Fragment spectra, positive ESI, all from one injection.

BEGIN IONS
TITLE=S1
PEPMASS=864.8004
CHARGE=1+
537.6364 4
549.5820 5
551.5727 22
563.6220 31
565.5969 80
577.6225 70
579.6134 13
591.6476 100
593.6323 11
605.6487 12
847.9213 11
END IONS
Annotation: Ion formula probably C54H106NO6+. It comes off at 1714 s.

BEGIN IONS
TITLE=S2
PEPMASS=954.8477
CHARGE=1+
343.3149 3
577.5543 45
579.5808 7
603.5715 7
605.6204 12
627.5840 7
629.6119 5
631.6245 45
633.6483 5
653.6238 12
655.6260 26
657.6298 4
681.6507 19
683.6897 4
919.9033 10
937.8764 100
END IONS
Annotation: Ion formula probably C61H112NO6+. It comes off at 1720 s.

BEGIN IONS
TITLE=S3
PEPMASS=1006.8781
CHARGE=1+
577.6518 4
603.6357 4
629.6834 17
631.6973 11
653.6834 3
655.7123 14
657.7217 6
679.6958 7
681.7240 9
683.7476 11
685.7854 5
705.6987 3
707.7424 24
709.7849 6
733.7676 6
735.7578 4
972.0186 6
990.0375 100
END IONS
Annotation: Ion formula probably C65H116NO6+. Much of the strong signal is not assigned to this ion. It comes off at 1721 s.

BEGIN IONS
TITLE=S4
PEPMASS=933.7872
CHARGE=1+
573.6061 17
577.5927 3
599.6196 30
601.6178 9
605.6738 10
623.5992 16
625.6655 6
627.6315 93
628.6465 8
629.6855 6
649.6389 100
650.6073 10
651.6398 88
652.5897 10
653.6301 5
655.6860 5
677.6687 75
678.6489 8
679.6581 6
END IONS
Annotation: Ion formula probably C59H106NaO6+. A better scan would help confirm this. It comes off at 1716 s.

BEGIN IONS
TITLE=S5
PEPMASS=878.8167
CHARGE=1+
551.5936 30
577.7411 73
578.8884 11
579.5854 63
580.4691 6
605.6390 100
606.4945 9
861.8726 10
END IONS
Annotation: Ion formula probably C55H108NO6+. A better scan would help confirm this. It comes off at 1726 s.

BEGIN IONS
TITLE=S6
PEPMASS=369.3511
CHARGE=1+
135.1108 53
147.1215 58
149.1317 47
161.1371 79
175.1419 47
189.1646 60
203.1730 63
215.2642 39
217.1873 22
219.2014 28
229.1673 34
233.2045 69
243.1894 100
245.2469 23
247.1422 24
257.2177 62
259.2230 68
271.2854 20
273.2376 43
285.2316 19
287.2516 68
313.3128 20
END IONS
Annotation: Ion formula probably C27H45+. A better scan would help confirm this. Much of the strong signal is not assigned to this ion. It comes off at 1723 s.

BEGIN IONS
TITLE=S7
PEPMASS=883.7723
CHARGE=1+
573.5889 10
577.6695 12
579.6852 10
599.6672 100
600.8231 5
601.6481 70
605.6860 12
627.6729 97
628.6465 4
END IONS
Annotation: Composition C55H104NaO6+; not identified further. A better scan would help confirm this. It comes off at 1731 s.

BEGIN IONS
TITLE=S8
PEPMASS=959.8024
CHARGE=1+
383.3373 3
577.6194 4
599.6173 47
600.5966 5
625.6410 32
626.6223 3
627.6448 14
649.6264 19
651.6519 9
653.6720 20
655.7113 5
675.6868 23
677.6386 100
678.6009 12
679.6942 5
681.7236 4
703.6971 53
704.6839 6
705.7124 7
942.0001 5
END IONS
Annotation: Composition C61H108NaO6+; not identified further. Another ion of the same compound would help confirm this. It comes off at 1714 s.

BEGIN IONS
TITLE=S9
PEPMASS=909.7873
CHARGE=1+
599.5414 31 C40H71O3+
603.5870 5
605.6241 11 C41H81O2+
625.6254 49 C42H82NaO+
626.7762 4
627.5941 100 C39H79O5+
628.5764 6
631.6302 3
653.6181 28
655.6590 3
END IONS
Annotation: C57H106NaO6+; most likely C57H106O6 as [M+Na]+. No structure assigned. A better scan would help confirm this. Confidence 0.89. It comes off at 1728 s.

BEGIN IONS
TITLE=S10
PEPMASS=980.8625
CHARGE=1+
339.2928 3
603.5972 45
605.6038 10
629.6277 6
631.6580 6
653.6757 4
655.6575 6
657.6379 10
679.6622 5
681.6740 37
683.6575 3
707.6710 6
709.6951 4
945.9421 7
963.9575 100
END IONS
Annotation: Ion formula probably C63H114NO6+. A better scan would help confirm this. Much of the strong signal is not assigned to this ion. It comes off at 1718 s.

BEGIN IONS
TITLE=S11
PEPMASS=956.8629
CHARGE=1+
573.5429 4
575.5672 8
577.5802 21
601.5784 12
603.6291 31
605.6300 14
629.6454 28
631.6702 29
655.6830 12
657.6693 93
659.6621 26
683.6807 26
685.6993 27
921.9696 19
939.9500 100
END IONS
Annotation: Ion formula probably C61H114NO6+. It comes off at 1737 s.

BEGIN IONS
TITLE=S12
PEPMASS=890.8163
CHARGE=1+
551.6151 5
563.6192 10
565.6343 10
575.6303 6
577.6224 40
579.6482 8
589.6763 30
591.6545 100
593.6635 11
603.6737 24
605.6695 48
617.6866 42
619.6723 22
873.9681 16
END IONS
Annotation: Ion formula probably C56H108NO6+. It comes off at 1721 s.

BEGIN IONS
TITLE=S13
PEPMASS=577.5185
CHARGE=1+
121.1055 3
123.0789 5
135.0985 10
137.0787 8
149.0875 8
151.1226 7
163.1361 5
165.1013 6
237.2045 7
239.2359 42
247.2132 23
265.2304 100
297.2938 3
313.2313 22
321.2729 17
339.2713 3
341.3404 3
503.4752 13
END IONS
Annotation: Composition C37H69O4+; not identified further. A better scan would help confirm this. Much of the strong signal is not assigned to this ion. It comes off at 1731 s.

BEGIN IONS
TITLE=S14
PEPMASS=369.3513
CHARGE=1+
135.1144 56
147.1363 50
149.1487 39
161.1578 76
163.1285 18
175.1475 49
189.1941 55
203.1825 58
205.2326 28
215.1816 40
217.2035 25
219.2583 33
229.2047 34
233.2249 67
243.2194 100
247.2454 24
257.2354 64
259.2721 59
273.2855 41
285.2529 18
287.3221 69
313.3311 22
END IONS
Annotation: Ion formula probably C27H45+. A better scan would help confirm this. Much of the strong signal is not assigned to this ion. It comes off at 1733 s.

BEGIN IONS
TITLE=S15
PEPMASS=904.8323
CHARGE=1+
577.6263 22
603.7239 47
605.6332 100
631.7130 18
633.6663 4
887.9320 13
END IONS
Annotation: Ion formula probably C57H110NO6+. It comes off at 1732 s.

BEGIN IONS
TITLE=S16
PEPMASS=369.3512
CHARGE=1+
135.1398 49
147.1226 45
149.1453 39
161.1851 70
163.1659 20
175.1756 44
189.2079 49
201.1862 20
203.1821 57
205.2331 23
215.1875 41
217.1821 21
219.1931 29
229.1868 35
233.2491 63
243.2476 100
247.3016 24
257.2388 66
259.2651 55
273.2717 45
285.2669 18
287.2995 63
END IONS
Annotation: Composition C27H45+; not identified further. A better scan would help confirm this. Much of the strong signal is not assigned to this ion. It comes off at 1714 s.

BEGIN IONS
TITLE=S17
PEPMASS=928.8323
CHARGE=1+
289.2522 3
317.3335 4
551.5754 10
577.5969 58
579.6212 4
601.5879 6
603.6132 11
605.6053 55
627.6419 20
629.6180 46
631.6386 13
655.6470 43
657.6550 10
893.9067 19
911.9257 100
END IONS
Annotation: Ion formula probably C59H110NO6+. It comes off at 1713 s.

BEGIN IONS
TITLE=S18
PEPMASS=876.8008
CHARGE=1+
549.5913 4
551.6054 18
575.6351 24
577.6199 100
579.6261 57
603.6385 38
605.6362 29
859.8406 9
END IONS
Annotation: Composition C55H106NO6+; not identified further. A better scan would help confirm this. It comes off at 1712 s.

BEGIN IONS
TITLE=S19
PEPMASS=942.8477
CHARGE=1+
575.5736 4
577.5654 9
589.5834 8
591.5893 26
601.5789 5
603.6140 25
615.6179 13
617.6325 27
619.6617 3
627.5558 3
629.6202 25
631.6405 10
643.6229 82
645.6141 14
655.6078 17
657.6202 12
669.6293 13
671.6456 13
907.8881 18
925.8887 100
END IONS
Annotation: Ion formula probably C60H112NO6+. It comes off at 1717 s.

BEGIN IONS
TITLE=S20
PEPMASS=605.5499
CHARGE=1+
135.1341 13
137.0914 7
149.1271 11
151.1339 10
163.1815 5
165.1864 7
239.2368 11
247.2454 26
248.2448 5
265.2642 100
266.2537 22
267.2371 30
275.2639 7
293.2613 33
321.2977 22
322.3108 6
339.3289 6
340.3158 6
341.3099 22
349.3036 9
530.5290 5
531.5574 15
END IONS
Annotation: Ion formula probably C39H73O4+. Much of the strong signal is not assigned to this ion. It comes off at 1728 s.

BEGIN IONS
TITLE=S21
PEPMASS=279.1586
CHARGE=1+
149.0236 100 C8H5O3+
279.1557 6
END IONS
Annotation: C16H23O4+; most likely C16H22O4 as [M+H]+. No structure assigned. Class: Benzene and substituted derivatives. A better scan would help confirm this. Confidence 0.90. It comes off at 1735 s.
Chance of each structure for C16H22O4 [M+H]+: Dibutyl phthalate, CCCCOC(=O)c1ccccc1C(=O)OCCCC: 30%; Diisobutyl phthalate, CC(C)COC(=O)c1ccccc1C(=O)OCC(C)C: 6%; Octyl hydrogen phthalate, CCCCCCCCOC(=O)c1ccccc1C(=O)O: 5%; other: 59%

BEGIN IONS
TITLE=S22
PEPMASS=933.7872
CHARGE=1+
95.0855 2 C7H11+
339.2903 2 C21H39O3+
341.3056 2 C21H41O3+
551.5055 2 C35H67O4+
573.4868 2
577.5205 3 C37H69O4+
599.5027 3
601.5190 1
605.5522 7 C39H73O4+
606.5554 2
627.5346 11
628.5390 4
629.5521 4 C41H73O4+
630.5551 2
649.5187 10 C41H70NaO4+
650.5219 4
651.5338 9
652.5379 3
655.5679 4 C43H75O4+
677.5494 7 C43H74NaO4+
678.5538 3
933.7911 100 C59H106NaO6+ precursor
END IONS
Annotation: Ion formula probably C59H106NaO6+. It comes off at 1716 s.

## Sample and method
Source: Homo sapiens
Acquired on: LTQ Orbitrap Velos
Method: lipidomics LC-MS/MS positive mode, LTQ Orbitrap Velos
Treatment: mock infection (no virus)
Material: hepatocarcinoma cell line cells
Extract: chloroform/methanol lipid phase (MPLEx)
Time: 48 h
Project: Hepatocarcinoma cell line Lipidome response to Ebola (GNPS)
